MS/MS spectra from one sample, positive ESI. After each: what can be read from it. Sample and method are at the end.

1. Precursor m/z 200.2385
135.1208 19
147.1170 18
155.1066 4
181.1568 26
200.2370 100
Ion formula C13H30N+; adduct and structure open. A better scan would help confirm this. Eluted at 303 s.

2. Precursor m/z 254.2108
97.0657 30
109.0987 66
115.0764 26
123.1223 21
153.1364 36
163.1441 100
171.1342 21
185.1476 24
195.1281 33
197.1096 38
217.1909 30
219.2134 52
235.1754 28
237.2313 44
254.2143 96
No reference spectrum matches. Formula: undetermined. Low-mass fragments fit 115.0764 C6H11O2+, 97.0657 C6H9O+. Eluted at 327 s.

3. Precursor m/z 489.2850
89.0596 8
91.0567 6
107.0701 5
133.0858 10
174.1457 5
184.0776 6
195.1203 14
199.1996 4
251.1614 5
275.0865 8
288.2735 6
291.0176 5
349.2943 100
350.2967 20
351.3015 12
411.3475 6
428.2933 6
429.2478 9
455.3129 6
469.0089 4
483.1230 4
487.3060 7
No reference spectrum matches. Formula: undetermined. Low-mass fragments fit 107.0701 C4H11O3+, 89.0596 C4H9O2+. Eluted at 339 s.

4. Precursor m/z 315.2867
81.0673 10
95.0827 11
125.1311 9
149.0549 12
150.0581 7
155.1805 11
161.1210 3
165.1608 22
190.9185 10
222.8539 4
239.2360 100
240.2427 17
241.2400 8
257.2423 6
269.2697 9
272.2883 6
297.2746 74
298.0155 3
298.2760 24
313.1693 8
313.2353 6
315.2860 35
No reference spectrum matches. Formula: undetermined. Neutral losses: H2O to 297.2746. Low-mass fragments fit 125.1311 C9H17+. Eluted at 475 s.

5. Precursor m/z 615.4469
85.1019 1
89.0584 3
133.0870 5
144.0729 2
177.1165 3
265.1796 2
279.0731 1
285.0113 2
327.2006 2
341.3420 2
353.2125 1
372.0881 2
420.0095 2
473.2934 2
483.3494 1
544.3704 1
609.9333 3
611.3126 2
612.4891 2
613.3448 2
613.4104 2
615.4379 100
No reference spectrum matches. Formula: undetermined. Low-mass fragments fit 89.0584 C4H9O2+, 85.1019 C6H13+. Possible markers: 89.0584 (polyethylene glycol unit). Eluted at 494 s.

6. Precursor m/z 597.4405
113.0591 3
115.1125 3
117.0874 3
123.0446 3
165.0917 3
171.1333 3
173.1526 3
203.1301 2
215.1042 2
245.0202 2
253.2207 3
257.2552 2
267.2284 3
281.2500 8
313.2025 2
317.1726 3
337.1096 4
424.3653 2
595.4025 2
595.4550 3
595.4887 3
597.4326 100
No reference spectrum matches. Formula: undetermined. Low-mass fragments fit 123.0446 C7H7O2+, 115.1125 C7H15O+. Eluted at 528 s.

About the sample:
Organism: Homo sapiens
Instrument: maXis
Preparation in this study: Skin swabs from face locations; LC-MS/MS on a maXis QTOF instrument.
Material: facial skin swab
Time: day 14, 24 hours after use
Treatment: Colgate facial cleanser
Project: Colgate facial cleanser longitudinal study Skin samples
Tags: Facial cleanser, skin, temporal
